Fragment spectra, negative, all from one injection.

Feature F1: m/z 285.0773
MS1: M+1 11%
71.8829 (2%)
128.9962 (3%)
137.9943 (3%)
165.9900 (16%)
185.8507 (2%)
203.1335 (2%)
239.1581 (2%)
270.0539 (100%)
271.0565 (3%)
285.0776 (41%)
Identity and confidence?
Reads as iron adduct ion (FeC13H20NONa-). Confidence 0.64. Eluted at 830 s. Collision energy 30.

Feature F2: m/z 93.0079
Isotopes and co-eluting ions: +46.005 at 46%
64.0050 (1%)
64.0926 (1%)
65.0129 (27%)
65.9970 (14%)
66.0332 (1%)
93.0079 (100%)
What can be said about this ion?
Ion C4HN2O-, likely [M-H]- of C4H2N2O; structure open. This scan alone may not settle the call. Confidence 0.90. Eluted at 824 s. Collision energy 30.
Possible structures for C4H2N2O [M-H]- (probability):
2-(hydroxymethylidene)propanedinitrile, N#CC(C#N)=CO (0.46)
none of these (0.54)
Assigned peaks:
65.0129 = C3HN2- loss of CO
65.9970 = C3NO- loss of HCN
93.0079 = C4HN2O- precursor

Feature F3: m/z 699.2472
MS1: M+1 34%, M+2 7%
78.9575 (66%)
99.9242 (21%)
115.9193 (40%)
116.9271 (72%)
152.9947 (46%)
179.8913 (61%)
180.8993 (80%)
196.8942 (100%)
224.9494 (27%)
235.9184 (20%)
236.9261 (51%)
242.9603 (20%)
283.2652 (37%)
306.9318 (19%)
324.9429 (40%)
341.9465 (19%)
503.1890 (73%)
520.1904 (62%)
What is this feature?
Formula: undetermined. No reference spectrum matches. Eluted at 825 s. Collision energy 30.

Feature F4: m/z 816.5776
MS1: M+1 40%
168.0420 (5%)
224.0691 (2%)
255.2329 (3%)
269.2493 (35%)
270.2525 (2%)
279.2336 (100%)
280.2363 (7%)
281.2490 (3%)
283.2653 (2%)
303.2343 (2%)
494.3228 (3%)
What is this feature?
Ion formula probably C44H83NO10P-. Confidence 0.53. Eluted at 828 s. Collision energy 30.
Assigned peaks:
269.2493 = C17H33O2-
279.2336 = C18H31O2-

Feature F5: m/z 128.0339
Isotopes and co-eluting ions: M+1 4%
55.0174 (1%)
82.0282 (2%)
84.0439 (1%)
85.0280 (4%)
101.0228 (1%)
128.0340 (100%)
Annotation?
Ion formula probably C5H6NO3-. This scan alone may not settle the call. Confidence 0.88. Eluted at 828 s. Collision energy 30.
Assigned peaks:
55.0174 = C3H3O- loss of C2H3NO2
82.0282 = C4H4NO- loss of CH2O2
84.0439 = C4H6NO- loss of CO2
85.0280 = C4H5O2- loss of HNCO
101.0228 = C4H5O3- loss of HCN
128.0340 = C5H6NO3- precursor

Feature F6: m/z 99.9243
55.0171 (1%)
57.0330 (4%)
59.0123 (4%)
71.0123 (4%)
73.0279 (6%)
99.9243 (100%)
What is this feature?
Formula: undetermined. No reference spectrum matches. Eluted at 830 s. Collision energy 30.

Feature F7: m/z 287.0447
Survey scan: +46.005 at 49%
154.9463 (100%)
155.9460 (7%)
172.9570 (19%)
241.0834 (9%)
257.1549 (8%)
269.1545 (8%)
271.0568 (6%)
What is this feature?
Reads as inorganic or metal-containing ion. This scan alone may not settle the call. Confidence 0.78. Eluted at 829 s. Collision energy 30.

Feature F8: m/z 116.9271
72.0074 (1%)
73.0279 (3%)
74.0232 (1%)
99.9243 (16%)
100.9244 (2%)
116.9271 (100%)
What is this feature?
Formula: undetermined. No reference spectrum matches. Eluted at 827 s. Collision energy 30.

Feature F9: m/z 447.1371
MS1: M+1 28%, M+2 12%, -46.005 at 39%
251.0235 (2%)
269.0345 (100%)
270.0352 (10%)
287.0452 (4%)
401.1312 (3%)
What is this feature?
Candidate ion formulas, none certain: C25H23N2O4S-, score 0.25; C16H23N4O11-, score 0.15; C22H27N2O4S2-, score 0.12. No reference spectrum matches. Eluted at 825 s. Collision energy 30.

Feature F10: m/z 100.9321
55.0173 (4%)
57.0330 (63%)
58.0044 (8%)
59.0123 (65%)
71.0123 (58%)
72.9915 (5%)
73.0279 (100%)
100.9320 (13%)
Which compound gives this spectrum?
Formula: undetermined. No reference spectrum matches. The spectrum may be mixed. Eluted at 831 s. Collision energy 30.

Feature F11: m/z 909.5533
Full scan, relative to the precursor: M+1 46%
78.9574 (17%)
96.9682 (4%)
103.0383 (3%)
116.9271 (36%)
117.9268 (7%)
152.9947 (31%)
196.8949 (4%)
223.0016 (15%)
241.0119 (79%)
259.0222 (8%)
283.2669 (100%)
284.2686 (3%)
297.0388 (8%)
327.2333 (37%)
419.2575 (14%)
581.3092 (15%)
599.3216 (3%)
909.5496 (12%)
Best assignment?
A weak lead: PI 40:6, C49H83O13P, [M-H]-. Confidence 0.55. Eluted at 832 s. Collision energy 30.
Assigned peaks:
78.9574 = O3P-
96.9682 = H2O4P-
152.9947 = C3H6O5P-
327.2333 = C22H31O2-
909.5496 = C49H82O13P- precursor

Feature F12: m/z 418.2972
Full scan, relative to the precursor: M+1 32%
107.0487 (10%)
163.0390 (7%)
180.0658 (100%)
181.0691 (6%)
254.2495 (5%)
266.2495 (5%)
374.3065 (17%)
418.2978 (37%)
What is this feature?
[M-H]- of C25H41NO4; probably Tyr-C16:0, CCCCCCCCCCCCCCCC(=O)NC(Cc1ccc(O)cc1)C(=O)O or a near isomer. Class: Carboxylic acids and derivatives. Confidence 0.83. Eluted at 824 s. Collision energy 30.
Possible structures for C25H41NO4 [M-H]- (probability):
Tyr-C16:0, CCCCCCCCCCCCCCCC(=O)NC(Cc1ccc(O)cc1)C(=O)O (0.83)
none of these (0.17)
Assigned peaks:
107.0487 = C7H7O-
163.0390 = C9H7O3-
180.0658 = C9H10NO3-
254.2495 = C16H32NO-
266.2495 = C17H32NO-
374.3065 = C24H40NO2- loss of CO2

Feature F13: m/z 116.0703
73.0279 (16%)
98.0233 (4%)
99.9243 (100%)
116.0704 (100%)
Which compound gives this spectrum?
Ion formula C5H10NO2-; adduct and structure open. The spectrum may be mixed. Eluted at 829 s. Collision energy 30.

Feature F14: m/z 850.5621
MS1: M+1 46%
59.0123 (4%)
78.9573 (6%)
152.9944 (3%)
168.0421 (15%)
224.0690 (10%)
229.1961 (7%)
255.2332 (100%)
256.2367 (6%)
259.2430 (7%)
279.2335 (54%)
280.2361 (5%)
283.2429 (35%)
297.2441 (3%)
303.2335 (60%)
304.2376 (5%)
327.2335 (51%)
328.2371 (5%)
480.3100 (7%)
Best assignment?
Probably PC 38:6, C46H80NO8P, as [M+HCOO]-. Confidence 0.89. Eluted at 824 s. Collision energy 30.
Assigned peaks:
59.0123 = C2H3O2-
78.9573 = O3P-
229.1961 = C17H25-
255.2332 = C16H31O2-
259.2430 = C19H31-
279.2335 = C18H31O2-
283.2429 = C21H31-
303.2335 = C20H31O2-
327.2335 = C22H31O2-

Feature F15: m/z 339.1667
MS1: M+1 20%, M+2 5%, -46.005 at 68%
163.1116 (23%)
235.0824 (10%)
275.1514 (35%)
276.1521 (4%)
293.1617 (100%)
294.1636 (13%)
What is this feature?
Neutral losses: CH2O2 to 293.1617, CH2O2 + H2O to 275.1514. Candidate ion formulas, none certain: C15H23N4O5-, score 0.23. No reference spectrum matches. Eluted at 833 s. Collision energy 30.

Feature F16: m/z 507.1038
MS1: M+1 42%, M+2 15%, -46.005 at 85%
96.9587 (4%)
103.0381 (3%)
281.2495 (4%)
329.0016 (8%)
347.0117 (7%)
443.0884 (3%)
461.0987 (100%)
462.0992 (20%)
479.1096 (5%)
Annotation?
Neutral losses: CH2O2 to 461.0987. Candidate ion formulas, none certain: C25H19N2O10-, score 0.26. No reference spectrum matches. Eluted at 831 s. Collision energy 30.

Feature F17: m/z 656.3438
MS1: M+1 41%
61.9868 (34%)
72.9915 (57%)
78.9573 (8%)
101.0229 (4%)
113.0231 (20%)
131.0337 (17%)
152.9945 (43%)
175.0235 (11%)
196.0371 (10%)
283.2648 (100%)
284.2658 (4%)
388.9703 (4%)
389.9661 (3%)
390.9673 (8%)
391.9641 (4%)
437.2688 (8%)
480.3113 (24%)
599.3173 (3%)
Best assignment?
Neutral losses: C6H8O6 to 480.3113. Low-mass fragments fit 72.9915 C2HO3-. Formula: undetermined. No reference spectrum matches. Eluted at 826 s. Collision energy 30.

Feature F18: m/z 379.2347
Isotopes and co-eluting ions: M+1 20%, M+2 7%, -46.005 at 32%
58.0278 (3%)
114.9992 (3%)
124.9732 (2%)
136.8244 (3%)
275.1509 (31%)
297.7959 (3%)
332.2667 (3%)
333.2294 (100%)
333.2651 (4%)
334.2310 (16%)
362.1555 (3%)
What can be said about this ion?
Neutral losses: CH2O2 to 333.2294. Candidate ion formulas, none certain: C24H31N2O2-, score 0.30. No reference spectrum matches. Eluted at 826 s. Collision energy 30.

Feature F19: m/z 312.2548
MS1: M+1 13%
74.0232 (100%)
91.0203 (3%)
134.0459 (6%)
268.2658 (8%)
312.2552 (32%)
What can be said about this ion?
[M-H]- of C18H35NO3; probably N-palmitoylglycine, CCCCCCCCCCCCCCCC(=O)NCC(=O)O or a near isomer. Class: Carboxylic acids and derivatives. This scan alone may not settle the call. Confidence 0.87. Eluted at 831 s. Collision energy 30.
Possible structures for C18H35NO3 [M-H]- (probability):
N-palmitoylglycine, CCCCCCCCCCCCCCCC(=O)NCC(=O)O (0.87)
none of these (0.13)
Assigned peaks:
74.0232 = C2H4NO2-
312.2552 = C18H34NO3- precursor

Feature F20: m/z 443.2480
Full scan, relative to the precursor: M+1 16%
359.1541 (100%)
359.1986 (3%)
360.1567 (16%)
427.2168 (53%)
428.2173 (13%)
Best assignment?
Candidate ion formulas, none certain: C19H39O11-, score 0.69. Under C19H39O11-: main product ions: 427.2168 C18H35O11-, 359.1541 C13H27O11-. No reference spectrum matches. Eluted at 832 s. Collision energy 30.

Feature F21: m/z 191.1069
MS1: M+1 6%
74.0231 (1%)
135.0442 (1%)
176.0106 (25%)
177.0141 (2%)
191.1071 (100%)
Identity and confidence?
Ion formula probably C12H15O2-. Eluted at 827 s. Collision energy 30.

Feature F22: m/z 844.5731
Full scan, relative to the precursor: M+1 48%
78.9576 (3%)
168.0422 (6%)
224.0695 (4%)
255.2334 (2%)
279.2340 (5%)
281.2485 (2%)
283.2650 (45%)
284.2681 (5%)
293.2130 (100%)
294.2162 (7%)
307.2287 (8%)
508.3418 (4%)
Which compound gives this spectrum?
Ion C45H83NO11P-, likely [M+HCOO]- of C44H82NO9P; structure open. Confidence 0.82. Eluted at 827 s. Collision energy 30.

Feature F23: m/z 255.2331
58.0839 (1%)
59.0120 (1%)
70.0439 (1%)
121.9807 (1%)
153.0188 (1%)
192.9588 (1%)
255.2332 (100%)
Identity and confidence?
Ion formula probably C16H31O2-. May be an in-source fragment. The spectrum may be mixed. Eluted at 823 s. Collision energy 30.

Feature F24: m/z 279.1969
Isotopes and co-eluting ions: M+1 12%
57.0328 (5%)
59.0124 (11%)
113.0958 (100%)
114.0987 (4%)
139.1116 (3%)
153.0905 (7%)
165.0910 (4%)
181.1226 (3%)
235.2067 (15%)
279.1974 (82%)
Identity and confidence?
A weak lead: FA 17:3;O, C17H28O3, [M-H]-. Confidence 0.61. Eluted at 828 s. Collision energy 30.
Assigned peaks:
57.0328 = C3H5O-
59.0124 = C2H3O2-
113.0958 = C7H13O-
153.0905 = C9H13O2-
235.2067 = C16H27O- loss of CO2

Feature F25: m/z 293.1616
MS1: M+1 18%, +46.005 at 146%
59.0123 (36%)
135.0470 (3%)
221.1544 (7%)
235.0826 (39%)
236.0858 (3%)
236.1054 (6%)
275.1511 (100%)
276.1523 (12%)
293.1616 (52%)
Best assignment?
Neutral losses: H2O to 275.1511. Low-mass fragments fit 59.0123 C2H3O2-. Candidate ion formulas, none certain: C14H21N4O3-, score 0.47. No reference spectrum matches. Eluted at 833 s. Collision energy 30.

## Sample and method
Sample origin: Mus musculus
MS platform: Thermo Q Exactive Orbitrap
Treatment: unilateral ischemia-reperfusion (UIR)
Strain: C57BL/6
Time: day 21 after surgery
Method: negative mode
Material: kidney
Project: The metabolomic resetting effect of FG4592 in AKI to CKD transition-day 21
